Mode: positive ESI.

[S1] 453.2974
453.2987[999](C27H42NaO4+ (precursor)) 449.2590[118] 161.1326[103](C12H17+) 81.0706[100](C6H9+) 431.2473[82] 135.1169[79](C10H15+) 95.0866[69](C7H11+) 107.0858[68](C8H11+) 147.1163[62](C11H15+) 412.7800[58] 412.2742[56] 109.1019[51](C8H13+) 187.1490[45](C14H19+) 171.1161[44] 119.0860[44](C9H11+) 66.0950[36]
-> Ion formula C27H42NaO4+; adduct and structure open. This ion alone may not settle the call. (p = 0.98). Eluted at 5.1 min.

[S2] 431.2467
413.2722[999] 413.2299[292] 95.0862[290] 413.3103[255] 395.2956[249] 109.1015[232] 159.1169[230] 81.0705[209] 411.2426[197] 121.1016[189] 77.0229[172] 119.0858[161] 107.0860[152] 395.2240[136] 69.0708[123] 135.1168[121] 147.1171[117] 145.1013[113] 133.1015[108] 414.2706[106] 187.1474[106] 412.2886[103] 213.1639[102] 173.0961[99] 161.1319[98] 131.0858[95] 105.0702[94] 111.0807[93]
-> Neutral losses: HF to 411.2426. Low-mass fragments fit 159.1169 C12H15+, 147.1171 C11H15+, 145.1013 C11H13+, 135.1168 C10H15+, 133.1015 C10H13+, 131.0858 C10H11+, 121.1016 C9H13+, 119.0858 C9H11+, 111.0807 C7H11O+, 109.1015 C8H13+, 107.0860 C8H11+, 105.0702 C8H9+, 95.0862 C7H11+, 81.0705 C6H9+. Eluted at 5.1 min.

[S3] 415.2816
415.2816[999](C24H40NaO4+ (precursor)) 397.3095[20] 161.1325[16](C12H17+) 147.1170[15](C11H15+) 255.2095[13] 107.0861[12](C8H11+) 81.0705[11](C6H9+) 95.0859[11](C7H11+) 135.1172[9](C10H15+) 159.1167[9](C12H15+) 133.1015[9](C10H13+) 97.1018[9](C7H13+) 119.0858[8](C9H11+) 121.1012[8](C9H13+) 93.0703[8](C7H9+) 173.1329[8](C13H17+) 187.1480[7](C14H19+) 213.1642[7](C16H21+) 145.1012[7](C11H13+) 201.1647[7](C15H21+) 109.1019[6](C8H13+) 76.0398[6] 149.1324[6](C11H17+) 215.1797[6](C16H23+) 211.1479[6](C16H19+) 69.0705[5](C5H9+)
-> Ion formula C24H40NaO4+; adduct and structure open. Likely class: Steroids and steroid derivatives. (p = 1.00). Eluted at 5.1 min.

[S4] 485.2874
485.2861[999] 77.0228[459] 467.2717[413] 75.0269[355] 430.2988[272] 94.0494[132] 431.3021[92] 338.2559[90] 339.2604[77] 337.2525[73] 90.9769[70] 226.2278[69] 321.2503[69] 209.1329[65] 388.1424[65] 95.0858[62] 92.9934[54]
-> Ion formula C27H42NaO6+; adduct and structure open. A better scan would help confirm this. Eluted at 5.1 min.

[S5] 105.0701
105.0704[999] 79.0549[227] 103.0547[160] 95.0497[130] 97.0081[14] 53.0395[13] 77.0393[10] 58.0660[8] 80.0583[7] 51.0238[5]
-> Ion formula C8H9+; adduct and structure open. Eluted at 5.1 min.

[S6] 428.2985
75.0271[999](C3H7S+) 428.2980[495](C27H42NOS+ (precursor)) 92.0534[323](C3H10NS+) 337.2525[317](C24H33O+ (loss of C3H9NS)) 319.2421[173](C24H31+ (loss of C3H11NOS)) 209.1325[141](C16H17+) 174.0950[127](C8H16NOS+) 213.1637[126](C16H21+) 227.1432[106](C16H19O+) 95.0861[99](C7H11+) 107.0856[92](C8H11+) 145.1015[86](C11H13+) 159.1170[80](C12H15+) 81.0706[78](C6H9+) 199.1481[69](C15H19+) 227.1793[69](C17H23+) 119.0859[69](C9H11+) 121.1015[65](C9H13+) 147.1170[64](C11H15+) 131.0859[63](C10H11+) 109.1016[63](C8H13+) 143.0860[56](C11H11+) 171.1169[55](C13H15+) 135.1172[53](C10H15+) 105.0703[53](C8H9+) 201.1638[52](C15H21+) 133.1014[52](C10H13+) 241.1948[49](C18H25+ (loss of C9H17NOS))
-> Tentative composition C27H42NOS+. (p = 0.51). Eluted at 5.1 min.
Possible structures for C27H45NO3S [M+H-2H2O]+ (probability): CSCCNC(=O)CCC(C)C1CCC2C3C=CC4CC(O)CCC4(C)C3CC(O)C12C (in silico) 19%; something else 81%

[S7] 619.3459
315.1679[999] 202.0840[900](C10H13NNaO2+) 148.0734[237](C7H11NNaO+) 327.1681[208] 316.1710[81] 203.0875[45] 619.3457[27](C33H48N4NaO6+ (precursor)) 184.0732[27]
-> [M+Na]+ of C33H48N4O6, probably Stercobilinogen, CCC1C(=O)NC(Cc2[nH]c(Cc3[nH]c(CC4NC(=O)C(C)C4CC)c(C)c3CCC(=O)O)c(CCC(=O)O)c2C)C1C. (p = 0.77). Eluted at 5.2 min.
Possible structures for C33H48N4O6 [M+Na]+ (probability): Stercobilinogen, CCC1C(=O)NC(Cc2[nH]c(Cc3[nH]c(CC4NC(=O)C(C)C4CC)c(C)c3CCC(=O)O)c(CCC(=O)O)c2C)C1C 77%; something else 23%

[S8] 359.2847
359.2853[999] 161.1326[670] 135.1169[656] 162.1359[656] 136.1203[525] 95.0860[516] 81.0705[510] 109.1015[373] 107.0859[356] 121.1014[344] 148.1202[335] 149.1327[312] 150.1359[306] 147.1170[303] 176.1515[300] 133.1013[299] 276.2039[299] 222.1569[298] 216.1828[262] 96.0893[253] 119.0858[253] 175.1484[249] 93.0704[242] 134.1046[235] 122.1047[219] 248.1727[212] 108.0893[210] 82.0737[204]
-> Low-mass fragments fit 149.1327 C11H17+, 147.1170 C11H15+, 135.1169 C10H15+, 133.1013 C10H13+, 121.1014 C9H13+, 119.0858 C9H11+, 109.1015 C8H13+, 107.0859 C8H11+, 95.0860 C7H11+, 93.0704 C7H9+, 81.0705 C6H9+. Eluted at 5.2 min.

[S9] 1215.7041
315.1679[999] 202.0840[814] 327.1677[213] 148.0735[194](C7H11NNaO+) 619.3467[93] 316.1709[60] 91.9022[43] 91.1189[26] 675.9235[24] 88.1176[21]
-> Tentative composition C66H96N8NaO12+. Likely class: Tetrapyrroles and derivatives. (p = 0.88). Eluted at 5.2 min.
Possible structures for C33H48N4O6 [2M+Na]+ (probability): Stercobilinogen, CCC1C(=O)NC(Cc2[nH]c(Cc3[nH]c(CC4NC(=O)C(C)C4CC)c(C)c3CCC(=O)O)c(CCC(=O)O)c2C)C1C 30%; something else 70%

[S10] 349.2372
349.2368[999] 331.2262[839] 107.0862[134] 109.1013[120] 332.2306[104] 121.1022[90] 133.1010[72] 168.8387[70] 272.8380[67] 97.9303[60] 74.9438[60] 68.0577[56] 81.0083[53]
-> Likely formula C21H32O4 ([M+H]+, ion C21H33O4+). Eluted at 5.2 min.

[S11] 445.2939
445.2940[999](C27H41O5+ (precursor)) 109.1016[135](C8H13+) 147.1169[121](C11H15+) 81.0706[121](C6H9+) 427.2845[116](C27H39O4+ (loss of H2O)) 107.0859[112](C8H11+) 161.1327[102](C12H17+) 133.1015[101](C10H13+) 95.0859[101](C7H11+) 149.1325[84](C11H17+) 159.1169[84](C12H15+) 381.2776[77] 399.2870[77] 149.0969[72](C10H13O+) 257.2277[69](C19H29+ (loss of C8H12O5)) 157.1012[66](C12H13+) 105.0711[62](C8H9+) 396.4339[61] 121.1009[59](C9H13+) 67.0553[48](C5H7+) 83.0862[46](C6H11+) 83.8784[46] 59.0702[40]
-> Tentative composition C27H41O5+. (p = 0.81). Eluted at 5.3 min.
Possible structures for C27H40O5 [M+H]+ (probability): CC1COC2(OC3CC4C5CCC6CC(O)CCC6(C)C5CC(=O)C4(C)C3C2C)C(=O)C1 17%; something else 83%

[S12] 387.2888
369.2797[999](C25H37O2+ (loss of H2O)) 159.1172[471](C12H15+) 369.2035[469] 387.2932[461](C25H39O3+ (precursor)) 161.1324[456](C12H17+) 149.0961[441](C10H13O+) 147.1165[417](C11H15+) 81.0706[317](C6H9+) 121.1016[303](C9H13+) 337.2529[286](C24H33O+ (loss of CH6O2)) 145.1014[270](C11H13+) 119.0856[264](C9H11+) 133.1015[257](C10H13+) 109.1016[256](C8H13+) 115.0759[240](C6H11O2+) 95.0860[218](C7H11+) 135.1170[212](C10H15+) 173.1327[205](C13H17+) 163.1119[201](C11H15O+) 213.1637[197](C16H21+ (loss of C9H18O3)) 199.1487[169](C15H19+ (loss of C10H20O3)) 107.0862[152](C8H11+) 370.2830[150] 105.0705[133](C8H9+) 177.1271[125](C12H17O+) 355.2650[125](C24H35O2+ (loss of CH4O)) 93.0709[121](C7H9+) 227.1441[119](C16H19O+ (loss of C9H20O2))
-> Likely COC(=O)CCC(C)C1CCC2C3C(O)C(O)C4CC(O)CCC4(C)C3CCC12C or a close isomer (C25H42O5, [M+H-2H2O]+). Likely class: Steroids and steroid derivatives. (p = 0.82). Eluted at 5.3 min.
Possible structures (probability): COC(=O)CCC(C)C1CCC2C3C(O)C(O)C4CC(O)CCC4(C)C3CCC12C as [M+H-2H2O]+ 14%; COC(=O)CCC(C)C1CCC2C3C(O)CC4(O)CC(O)CCC4(C)C3CCC12C as [M+H-2H2O]+ 8%; COC(=O)CCC(C)C1CCC2C3CC(=O)C4CC(O)CCC4(C)C3CCC12C as [M+H-H2O]+ 4%; something else 74%

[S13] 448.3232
75.0270[999](C3H7S+) 430.3127[591] 92.0535[305](C3H10NS+) 448.3258[217](C27H46NO2S+ (precursor)) 321.2586[171](C24H33+ (loss of C3H13NO2S)) 161.1328[149](C12H17+) 339.2690[137](C24H35O+ (loss of C3H11NOS)) 81.0705[116](C6H9+) 175.1485[110](C13H19+) 121.1015[98](C9H13+) 147.1171[95](C11H15+) 174.0952[92](C8H16NOS+) 105.0705[85](C8H9+) 95.0862[84](C7H11+) 431.3182[80] 201.1645[79](C15H21+) 145.1013[79](C11H13+) 135.1167[78](C10H15+) 159.1164[75](C12H15+) 133.1012[68](C10H13+) 109.1016[66](C8H13+) 107.0859[56](C8H11+) 189.1649[55](C14H21+) 177.1279[53](C12H17O+) 429.3391[51] 229.1582[51] 119.0863[50](C9H11+) 215.1804[49](C16H23+)
-> Tentative composition C27H46NO2S+. (p = 0.84). Eluted at 5.3 min.

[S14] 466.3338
75.0270[999](C3H7S+) 92.0534[361](C3H10NS+) 430.3147[181](C27H44NOS+ (loss of 2 H2O)) 418.3318[99](C26H44NO3+ (loss of CH4S)) 339.2691[66](C24H35O+ (loss of C3H13NO2S)) 321.2568[62] 466.3403[57](C27H48NO3S+ (precursor)) 81.0706[56](C6H9+) 145.1008[48](C11H13+) 121.1012[45](C9H13+) 109.1023[43](C8H13+) 448.3252[43](C27H46NO2S+ (loss of H2O)) 95.0858[40](C7H11+) 161.1325[39] 147.1172[35] 105.0702[32] 195.8613[29] 133.1015[26] 83.0046[26] 68.9866[24]
-> Tentatively CSCCNC(=O)CCC(C)C1CCC2C3CCC4CC(O)CCC4(C)C3CC(O)C12C or a related isomer (C27H47NO3S, [M+H]+). Likely class: Steroids and steroid derivatives. (p = 0.52). Eluted at 5.3 min.
Possible structures for C27H47NO3S [M+H]+ (probability): CSCCNC(=O)CCC(C)C1CCC2C3CCC4CC(O)CCC4(C)C3CC(O)C12C 31%; CSCCNC(=O)CCC(C)C1CCC2C3C(O)CC4CC(O)CCC4(C)C3CCC12C 19%; something else 50%

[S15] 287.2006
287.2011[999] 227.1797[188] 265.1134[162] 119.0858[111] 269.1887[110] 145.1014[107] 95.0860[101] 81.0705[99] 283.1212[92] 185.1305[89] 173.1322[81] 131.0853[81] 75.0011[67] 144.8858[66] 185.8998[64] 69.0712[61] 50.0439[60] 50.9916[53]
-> Ion formula C19H27O2+; adduct and structure open. Eluted at 5.3 min.

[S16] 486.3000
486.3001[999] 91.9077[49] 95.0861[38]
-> Tentative composition C27H45NNaO3S+. This ion alone may not settle the call. Eluted at 5.4 min.

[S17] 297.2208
297.2215[999](C21H29O+ (precursor)) 133.1014[259](C10H13+ (loss of C11H16O)) 279.2105[222](C21H27+ (loss of H2O)) 81.0708[166](C6H9+) 95.0859[164](C7H11+) 135.1170[144](C10H15+ (loss of C11H14O)) 145.1010[102](C11H13+ (loss of C10H16O)) 91.0547[86](C7H7+) 105.0704[84](C8H9+ (loss of C13H20O)) 185.1338[81](C14H17+ (loss of C7H12O)) 197.1346[79] 215.1471[79] 157.1018[73](C12H13+ (loss of C9H16O)) 280.2128[72] 149.1331[71](C11H17+ (loss of C10H12O)) 109.1011[70](C8H13+ (loss of C13H16O)) 93.0705[67](C7H9+) 159.1159[66] 187.1475[64] 106.0518[58] 54.0338[56]
-> Tentative composition C21H29O+. (p = 0.77). Eluted at 5.4 min.

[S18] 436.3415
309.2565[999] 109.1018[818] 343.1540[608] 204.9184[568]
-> Tentative composition C26H46NO4+. Eluted at 5.4 min.

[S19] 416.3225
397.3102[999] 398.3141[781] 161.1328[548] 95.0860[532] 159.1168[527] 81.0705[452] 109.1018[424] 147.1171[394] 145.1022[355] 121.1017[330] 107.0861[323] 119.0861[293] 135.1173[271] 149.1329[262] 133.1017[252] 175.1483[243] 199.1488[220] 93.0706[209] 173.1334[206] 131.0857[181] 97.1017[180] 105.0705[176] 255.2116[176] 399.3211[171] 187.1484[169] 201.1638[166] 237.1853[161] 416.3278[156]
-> Ion formula C27H43O3+; adduct and structure open. Likely class: Steroids and steroid derivatives. The selected precursor is its M+1 isotope peak. (p = 0.94). Eluted at 5.4 min.

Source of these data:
Organism or sample type: Rattus norvegicus
Instrument: Q Exactive
Run details: time: time point 4; strain: Sprague Dawley; latitude and longitude as deposited: 42.06 N, 87.67 W; extract: methanol-water methanol-water (1:1); sleep: sleep deprivation; treatment: prebiotic diet (GOS and polydextrose); material: feces; method: C18 reverse phase, positive mode, Q Exactive
Title: ONR Primary - Stool and Plasma
